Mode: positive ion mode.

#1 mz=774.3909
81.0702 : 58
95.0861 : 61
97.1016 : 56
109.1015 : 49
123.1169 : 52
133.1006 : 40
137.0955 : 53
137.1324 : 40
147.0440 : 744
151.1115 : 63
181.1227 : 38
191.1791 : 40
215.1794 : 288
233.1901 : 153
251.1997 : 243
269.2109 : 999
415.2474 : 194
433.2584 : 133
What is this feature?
Small ions: 151.1115 C10H15O+, 123.1169 C9H15+, 97.1016 C7H13+, 81.0702 C6H9+. No confident formula. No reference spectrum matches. RT 334 s.

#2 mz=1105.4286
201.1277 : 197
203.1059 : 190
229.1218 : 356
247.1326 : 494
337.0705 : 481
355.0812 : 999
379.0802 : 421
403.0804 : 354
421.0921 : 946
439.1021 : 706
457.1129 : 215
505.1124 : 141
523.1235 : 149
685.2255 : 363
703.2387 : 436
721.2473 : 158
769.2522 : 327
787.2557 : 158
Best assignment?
No confident formula. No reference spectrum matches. RT 338 s.

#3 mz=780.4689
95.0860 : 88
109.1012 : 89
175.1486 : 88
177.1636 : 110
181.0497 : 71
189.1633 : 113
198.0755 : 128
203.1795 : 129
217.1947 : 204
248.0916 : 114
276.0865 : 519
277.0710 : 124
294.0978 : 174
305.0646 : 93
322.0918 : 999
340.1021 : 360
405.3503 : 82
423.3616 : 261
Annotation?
Small ions: 109.1012 C8H13+, 95.0860 C7H11+. No confident formula. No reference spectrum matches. RT 345 s.

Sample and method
Organism or sample type: Baptisia tinctoria
Acquired on: Orbitrap Fusion
Setting: botanical garden, adult live plants
Material: flower
Study: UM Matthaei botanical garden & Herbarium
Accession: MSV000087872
